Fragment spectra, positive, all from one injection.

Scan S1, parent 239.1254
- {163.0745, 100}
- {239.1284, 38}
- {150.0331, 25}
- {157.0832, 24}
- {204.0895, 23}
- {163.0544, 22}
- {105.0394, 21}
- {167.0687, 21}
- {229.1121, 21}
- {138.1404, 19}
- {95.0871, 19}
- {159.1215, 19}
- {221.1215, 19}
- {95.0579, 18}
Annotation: Precursor loses H2O + NH3 to 204.0895. Small ions: 95.0871 C7H11+. Observed at 62 s.

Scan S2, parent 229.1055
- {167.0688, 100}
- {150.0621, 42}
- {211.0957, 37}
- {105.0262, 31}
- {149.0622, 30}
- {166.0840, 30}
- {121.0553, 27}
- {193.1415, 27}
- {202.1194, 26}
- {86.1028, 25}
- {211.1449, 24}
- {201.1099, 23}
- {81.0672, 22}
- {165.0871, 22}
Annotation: Best ion formula, uncertain: C11H17O5+. Another ion of the same compound would help confirm this. Much of the strong signal is not assigned to this ion. Observed at 105 s.

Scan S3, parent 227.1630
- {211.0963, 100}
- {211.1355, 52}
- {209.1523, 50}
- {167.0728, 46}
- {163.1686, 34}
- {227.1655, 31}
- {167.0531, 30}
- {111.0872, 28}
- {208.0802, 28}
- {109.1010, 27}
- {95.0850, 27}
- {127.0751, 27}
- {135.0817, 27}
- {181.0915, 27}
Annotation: Precursor loses H2O to 209.1523. Observed at 105 s.

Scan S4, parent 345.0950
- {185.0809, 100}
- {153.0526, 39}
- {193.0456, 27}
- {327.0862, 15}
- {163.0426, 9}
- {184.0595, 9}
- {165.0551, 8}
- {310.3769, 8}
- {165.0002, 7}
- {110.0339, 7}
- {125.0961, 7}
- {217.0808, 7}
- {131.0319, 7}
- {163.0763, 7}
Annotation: Precursor loses H2O to 327.0862. Formula candidates: C14H21N2O4S2+, score 0.12. Observed at 129 s.

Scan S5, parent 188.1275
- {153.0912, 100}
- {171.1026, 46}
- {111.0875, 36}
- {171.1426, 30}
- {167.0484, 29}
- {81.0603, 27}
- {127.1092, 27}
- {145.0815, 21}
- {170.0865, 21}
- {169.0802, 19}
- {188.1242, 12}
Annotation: Best ion formula, uncertain: C9H18NO3+. Observed at 151 s.

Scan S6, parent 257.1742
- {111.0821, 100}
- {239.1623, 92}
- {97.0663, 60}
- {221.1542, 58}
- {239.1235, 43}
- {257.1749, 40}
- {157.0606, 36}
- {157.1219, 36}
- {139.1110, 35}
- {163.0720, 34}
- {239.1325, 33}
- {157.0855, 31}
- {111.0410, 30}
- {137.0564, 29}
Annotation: Best ion formula, uncertain: C14H25O4+. Observed at 161 s.

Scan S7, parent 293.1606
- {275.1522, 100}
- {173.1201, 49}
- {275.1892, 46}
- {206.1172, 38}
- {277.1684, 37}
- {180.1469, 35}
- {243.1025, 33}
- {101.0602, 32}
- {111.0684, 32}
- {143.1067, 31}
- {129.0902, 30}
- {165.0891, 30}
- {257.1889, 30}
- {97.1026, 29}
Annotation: Precursor loses H2O to 275.1522. Small ions: 97.1026 C7H13+. Observed at 169 s.

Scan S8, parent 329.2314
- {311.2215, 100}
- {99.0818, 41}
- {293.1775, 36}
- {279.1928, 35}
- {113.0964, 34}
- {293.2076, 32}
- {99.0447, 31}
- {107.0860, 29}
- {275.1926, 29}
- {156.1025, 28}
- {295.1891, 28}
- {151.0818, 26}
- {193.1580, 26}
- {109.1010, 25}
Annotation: Best ion formula, uncertain: C18H33O5+. This scan alone may not settle the call. Much of the strong signal is not assigned to this ion. Observed at 223 s.

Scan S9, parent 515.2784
- {269.1363, 100}
- {270.1386, 23}
- {513.2295, 13}
- {479.3417, 12}
- {267.1538, 11} C13H24NaO4+
- {501.2754, 10}
- {481.2822, 9}
- {269.0938, 9}
- {127.0843, 9}
- {311.2481, 8}
- {499.3145, 8}
- {99.0840, 7}
- {212.1405, 7}
- {268.1597, 7}
Annotation: Tentatively dibutyl (s)-malate, CCCCOC(=O)CC(O)C(=O)OCCCC (C12H22O5, [2M+Na]+). Another ion of the same compound would help confirm this. Estimated probability 0.51. Observed at 291 s.

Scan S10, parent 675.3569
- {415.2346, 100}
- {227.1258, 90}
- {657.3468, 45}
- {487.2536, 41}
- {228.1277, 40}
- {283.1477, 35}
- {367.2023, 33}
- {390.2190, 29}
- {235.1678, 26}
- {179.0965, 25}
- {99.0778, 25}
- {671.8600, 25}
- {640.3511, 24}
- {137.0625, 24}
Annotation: Precursor loses H2O to 657.3468. Formula candidates: C39H46F3N4O3+, score 0.44. Observed at 302 s.

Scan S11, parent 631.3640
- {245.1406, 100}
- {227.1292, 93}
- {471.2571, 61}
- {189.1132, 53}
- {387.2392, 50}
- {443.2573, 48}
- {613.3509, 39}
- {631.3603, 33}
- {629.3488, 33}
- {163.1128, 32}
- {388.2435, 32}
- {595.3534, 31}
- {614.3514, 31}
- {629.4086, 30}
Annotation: Precursor loses H2O to 613.3509. Formula candidates: C40H47N4O3+, score 0.13. Observed at 307 s.

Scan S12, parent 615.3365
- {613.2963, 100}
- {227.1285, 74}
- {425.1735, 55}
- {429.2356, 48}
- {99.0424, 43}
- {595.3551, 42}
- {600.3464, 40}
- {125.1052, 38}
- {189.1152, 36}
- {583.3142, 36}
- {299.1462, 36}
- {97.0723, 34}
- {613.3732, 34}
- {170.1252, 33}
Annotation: Precursor loses CH4O to 583.3142. Observed at 308 s.

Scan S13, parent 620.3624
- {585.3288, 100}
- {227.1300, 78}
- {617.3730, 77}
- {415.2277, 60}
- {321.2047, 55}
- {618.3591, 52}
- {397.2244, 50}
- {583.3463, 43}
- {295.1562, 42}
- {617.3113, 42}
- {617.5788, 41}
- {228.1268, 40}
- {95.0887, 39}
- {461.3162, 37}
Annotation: Best ion formula, uncertain: C30H54NO12+. This scan alone may not settle the call. Observed at 316 s.

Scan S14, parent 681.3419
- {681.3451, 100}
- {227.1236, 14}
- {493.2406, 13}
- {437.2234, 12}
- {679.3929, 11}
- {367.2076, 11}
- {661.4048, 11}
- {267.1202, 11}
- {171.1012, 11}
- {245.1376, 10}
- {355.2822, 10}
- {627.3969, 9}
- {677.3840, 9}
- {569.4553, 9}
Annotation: Best ion formula, uncertain: C33H54NaO13+. Another ion of the same compound would help confirm this. Observed at 316 s.

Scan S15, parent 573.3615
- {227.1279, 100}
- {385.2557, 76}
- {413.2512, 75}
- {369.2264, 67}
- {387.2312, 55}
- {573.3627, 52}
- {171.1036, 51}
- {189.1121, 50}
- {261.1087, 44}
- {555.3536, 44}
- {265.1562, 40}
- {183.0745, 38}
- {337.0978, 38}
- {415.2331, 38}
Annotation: Precursor loses H2O to 555.3536. Observed at 333 s.

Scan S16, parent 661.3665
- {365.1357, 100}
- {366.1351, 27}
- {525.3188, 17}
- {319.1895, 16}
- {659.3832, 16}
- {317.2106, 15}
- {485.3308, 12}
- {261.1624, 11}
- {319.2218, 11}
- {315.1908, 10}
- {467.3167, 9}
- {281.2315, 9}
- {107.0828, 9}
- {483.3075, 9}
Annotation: Precursor loses C6H8O6 to 485.3308. Observed at 355 s.

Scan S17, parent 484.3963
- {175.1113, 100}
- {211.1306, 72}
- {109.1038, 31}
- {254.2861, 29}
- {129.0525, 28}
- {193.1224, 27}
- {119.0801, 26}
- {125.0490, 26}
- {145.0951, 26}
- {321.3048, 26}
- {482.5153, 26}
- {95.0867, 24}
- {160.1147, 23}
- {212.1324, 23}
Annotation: Small ions: 119.0801 C4H11N2O2+, 95.0867 C7H11+. Observed at 501 s.

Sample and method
Mass spectrometer: maXis
Study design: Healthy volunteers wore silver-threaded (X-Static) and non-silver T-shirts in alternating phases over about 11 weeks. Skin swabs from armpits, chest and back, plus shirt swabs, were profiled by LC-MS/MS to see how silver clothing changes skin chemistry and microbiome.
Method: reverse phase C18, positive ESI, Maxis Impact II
Run type: blank
Data set: Lululemon clothes study
